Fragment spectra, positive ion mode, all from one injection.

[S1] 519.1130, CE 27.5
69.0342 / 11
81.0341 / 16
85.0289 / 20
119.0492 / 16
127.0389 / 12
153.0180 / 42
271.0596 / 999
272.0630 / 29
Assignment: [M+H]+ of C24H22O13; probably O=C(O)CC(=O)OCC1OC(Oc2cc(O)c3c(=O)cc(-c4ccc(O)cc4)oc3c2)C(O)C(O)C1O or a near isomer.
Peak assignments: 153.0180 = C7H5O4+; 271.0596 = C15H11O5+

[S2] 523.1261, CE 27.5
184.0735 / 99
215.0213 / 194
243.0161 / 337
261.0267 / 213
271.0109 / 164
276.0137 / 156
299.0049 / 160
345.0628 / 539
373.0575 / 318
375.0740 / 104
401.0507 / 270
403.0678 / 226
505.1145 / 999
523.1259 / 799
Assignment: Candidate ion formulas, none certain: C23H22F3N4O5S+, score 0.11. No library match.

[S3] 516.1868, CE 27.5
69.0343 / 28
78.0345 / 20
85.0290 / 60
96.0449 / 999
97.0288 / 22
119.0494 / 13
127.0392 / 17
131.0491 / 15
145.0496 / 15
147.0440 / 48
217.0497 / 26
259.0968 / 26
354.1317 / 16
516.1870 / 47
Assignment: Candidate ion formulas, none certain: C26H30NO10+, score 0.90. Under C26H30NO10+: main product ions: 147.0440 C9H7O2+, 96.0449 C5H6NO+, 85.0290 C4H5O2+. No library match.

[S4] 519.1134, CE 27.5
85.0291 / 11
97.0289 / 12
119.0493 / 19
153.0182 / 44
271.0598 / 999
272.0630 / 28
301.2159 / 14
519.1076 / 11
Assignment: [M+H]+ of C24H22O13; probably O=C(O)CC(=O)OCC1OC(Oc2cc(O)c3c(=O)cc(-c4ccc(O)cc4)oc3c2)C(O)C(O)C1O or a near isomer.
Peak assignments: 153.0182 = C7H5O4+; 271.0598 = C15H11O5+

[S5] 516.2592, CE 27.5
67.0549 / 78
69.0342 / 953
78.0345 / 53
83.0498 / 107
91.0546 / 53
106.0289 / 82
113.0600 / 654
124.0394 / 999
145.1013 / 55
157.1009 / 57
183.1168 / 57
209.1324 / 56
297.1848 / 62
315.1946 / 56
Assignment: Best ion formula, uncertain: C28H38NO8+.
Peak assignments: 67.0549 = C5H7+; 69.0342 = C4H5O+; 78.0345 = C5H4N+; 83.0498 = C5H7O+; 91.0546 = C7H7+; 106.0289 = C6H4NO+; 113.0600 = C6H9O2+; 124.0394 = C6H6NO2+; 145.1013 = C11H13+; 157.1009 = C12H13+; 183.1168 = C14H15+; 209.1324 = C16H17+; 297.1848 = C20H25O2+

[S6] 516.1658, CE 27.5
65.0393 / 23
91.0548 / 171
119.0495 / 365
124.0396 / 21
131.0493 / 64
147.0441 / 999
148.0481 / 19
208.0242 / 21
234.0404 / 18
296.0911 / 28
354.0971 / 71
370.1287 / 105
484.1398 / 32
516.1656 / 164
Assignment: Best ion formula, uncertain: C29H26NO8+.
Peak assignments: 91.0548 = C7H7+; 119.0495 = C8H7O+; 131.0493 = C9H7O+; 147.0441 = C9H7O2+; 354.0971 = C19H16NO6+ (loss of C10H10O2); 370.1287 = C20H20NO6+ (loss of C9H6O2); 516.1656 = C29H26NO8+ precursor

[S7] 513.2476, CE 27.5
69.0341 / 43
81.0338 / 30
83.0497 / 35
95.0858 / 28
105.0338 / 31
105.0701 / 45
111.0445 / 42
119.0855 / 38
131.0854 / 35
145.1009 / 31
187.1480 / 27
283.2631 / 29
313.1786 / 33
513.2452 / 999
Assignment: Small ions: 145.1009 C11H13+, 131.0854 C10H11+, 119.0855 C9H11+, 111.0445 C6H7O2+, 105.0701 C8H9+, 95.0858 C7H11+, 83.0497 C5H7O+, 81.0338 C5H5O+, 69.0341 C4H5O+. Formula: undetermined. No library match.

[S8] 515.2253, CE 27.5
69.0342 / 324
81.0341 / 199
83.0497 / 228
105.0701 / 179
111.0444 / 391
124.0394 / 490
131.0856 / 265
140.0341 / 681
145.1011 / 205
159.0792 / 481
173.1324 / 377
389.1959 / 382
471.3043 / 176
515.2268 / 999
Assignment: C26H36NaO9+; most likely C26H36O9 as [M+Na]+. No structure assigned.
Peak assignments: 69.0342 = C4H5O+; 81.0341 = C5H5O+; 83.0497 = C5H7O+; 105.0701 = C8H9+; 111.0444 = C6H7O2+; 131.0856 = C10H11+; 145.1011 = C11H13+; 159.0792 = C9H12NaO+; 173.1324 = C13H17+; 389.1959 = C22H29O6+ (loss of C4H7NaO3); 515.2268 = C26H36NaO9+ precursor

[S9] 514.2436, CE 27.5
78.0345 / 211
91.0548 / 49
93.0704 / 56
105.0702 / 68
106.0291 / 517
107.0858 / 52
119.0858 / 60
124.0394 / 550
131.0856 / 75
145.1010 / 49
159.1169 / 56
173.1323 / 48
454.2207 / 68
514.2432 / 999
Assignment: C28H36NO8+; most likely C28H35NO8 as [M+H]+. No structure assigned.
Peak assignments: 78.0345 = C5H4N+; 91.0548 = C7H7+; 93.0704 = C7H9+; 105.0702 = C8H9+; 106.0291 = C6H4NO+; 107.0858 = C8H11+; 119.0858 = C9H11+; 124.0394 = C6H6NO2+; 131.0856 = C10H11+; 145.1010 = C11H13+; 159.1169 = C12H15+; 173.1323 = C13H17+; 514.2432 = C28H36NO8+ precursor

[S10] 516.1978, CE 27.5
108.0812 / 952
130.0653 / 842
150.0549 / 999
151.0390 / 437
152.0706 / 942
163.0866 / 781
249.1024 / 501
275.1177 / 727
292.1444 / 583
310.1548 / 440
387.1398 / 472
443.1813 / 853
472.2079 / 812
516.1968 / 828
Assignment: C25H30N3O9+; most likely C25H29N3O9 as [M+H]+. No structure assigned.
Possible structures for C25H29N3O9 [M+H]+ (probability): 0.21 Cc1ncc(COC2OC(CO)C(O)C(O)C2O)c(C2NC(C(=O)O)Cc3c2[nH]c2ccccc32)c1O (in silico); 0.79 something else
Peak assignments: 108.0812 = C7H10N+; 130.0653 = C9H8N+; 150.0549 = C8H8NO2+; 151.0390 = C8H7O3+; 152.0706 = C8H10NO2+; 163.0866 = C9H11N2O+; 249.1024 = C16H13N2O+; 275.1177 = C18H15N2O+; 292.1444 = C18H18N3O+; 310.1548 = C18H20N3O2+; 387.1398 = C16H23N2O9+ (loss of C9H7N); 443.1813 = C23H27N2O7+ (loss of C2H3NO2); 472.2079 = C24H30N3O7+ (loss of CO2); 516.1968 = C25H30N3O9+ precursor

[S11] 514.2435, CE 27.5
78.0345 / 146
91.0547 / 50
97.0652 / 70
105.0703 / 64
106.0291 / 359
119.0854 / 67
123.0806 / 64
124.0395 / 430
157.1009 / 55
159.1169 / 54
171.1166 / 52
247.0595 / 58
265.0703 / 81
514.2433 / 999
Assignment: C28H36NO8+; most likely C28H35NO8 as [M+H]+. No structure assigned.
Peak assignments: 78.0345 = C5H4N+; 91.0547 = C7H7+; 97.0652 = C6H9O+; 105.0703 = C8H9+; 106.0291 = C6H4NO+; 119.0854 = C9H11+; 123.0806 = C8H11O+; 124.0395 = C6H6NO2+; 157.1009 = C12H13+; 159.1169 = C12H15+; 171.1166 = C13H15+; 247.0595 = C13H11O5+; 265.0703 = C13H13O6+; 514.2433 = C28H36NO8+ precursor

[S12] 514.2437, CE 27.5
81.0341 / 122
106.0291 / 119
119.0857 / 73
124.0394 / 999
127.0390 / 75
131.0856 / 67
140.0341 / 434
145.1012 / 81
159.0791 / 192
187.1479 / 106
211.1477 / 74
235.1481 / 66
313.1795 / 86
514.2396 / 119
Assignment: Best ion formula, uncertain: C28H36NO8+.
Peak assignments: 81.0341 = C5H5O+; 106.0291 = C6H4NO+; 119.0857 = C9H11+; 124.0394 = C6H6NO2+; 127.0390 = C6H7O3+; 131.0856 = C10H11+; 140.0341 = C6H6NO3+; 145.1012 = C11H13+; 187.1479 = C14H19+; 211.1477 = C16H19+; 235.1481 = C18H19+; 313.1795 = C20H25O3+; 514.2396 = C28H36NO8+ precursor

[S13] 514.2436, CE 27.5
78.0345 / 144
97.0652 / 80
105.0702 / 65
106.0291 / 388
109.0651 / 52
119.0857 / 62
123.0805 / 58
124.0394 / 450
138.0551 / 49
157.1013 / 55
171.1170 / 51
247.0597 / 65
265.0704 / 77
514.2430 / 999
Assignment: C28H36NO8+; most likely C28H35NO8 as [M+H]+. No structure assigned.
Peak assignments: 78.0345 = C5H4N+; 97.0652 = C6H9O+; 105.0702 = C8H9+; 106.0291 = C6H4NO+; 109.0651 = C7H9O+; 119.0857 = C9H11+; 123.0805 = C8H11O+; 124.0394 = C6H6NO2+; 138.0551 = C7H8NO2+; 157.1013 = C12H13+; 171.1170 = C13H15+; 247.0597 = C13H11O5+; 265.0704 = C13H13O6+; 514.2430 = C28H36NO8+ precursor

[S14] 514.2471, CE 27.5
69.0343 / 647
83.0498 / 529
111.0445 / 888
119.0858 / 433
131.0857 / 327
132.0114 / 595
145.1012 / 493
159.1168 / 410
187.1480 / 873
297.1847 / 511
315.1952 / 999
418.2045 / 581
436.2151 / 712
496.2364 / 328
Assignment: Best ion formula, uncertain: C25H40NO8S+.
Peak assignments: 69.0343 = C4H5O+; 83.0498 = C5H7O+; 111.0445 = C6H7O2+; 119.0858 = C9H11+; 131.0857 = C10H11+; 132.0114 = C4H6NO2S+; 145.1012 = C11H13+; 159.1168 = C12H15+; 187.1480 = C14H19+; 297.1847 = C20H25O2+; 315.1952 = C20H27O3+ (loss of C5H13NO5S); 418.2045 = C23H32NO4S+ (loss of C2H8O4); 436.2151 = C23H34NO5S+ (loss of C2H6O3); 496.2364 = C25H38NO7S+ (loss of H2O)

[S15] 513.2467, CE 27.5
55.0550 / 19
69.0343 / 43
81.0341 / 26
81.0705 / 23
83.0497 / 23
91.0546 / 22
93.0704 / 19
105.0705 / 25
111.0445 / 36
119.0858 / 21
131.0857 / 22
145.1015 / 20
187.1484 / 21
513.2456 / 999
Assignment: Small ions: 145.1015 C11H13+, 131.0857 C10H11+, 119.0858 C9H11+, 111.0445 C6H7O2+, 105.0705 C8H9+, 93.0704 C7H9+, 91.0546 C7H7+, 83.0497 C5H7O+, 81.0705 C6H9+, 81.0341 C5H5O+. Often a marker: 91.0546 (benzyl or tropylium); isomers are possible. Formula: undetermined. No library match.

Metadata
Species named by the depositors: Scutellaria barbata
MS platform: Q Exactive
Title: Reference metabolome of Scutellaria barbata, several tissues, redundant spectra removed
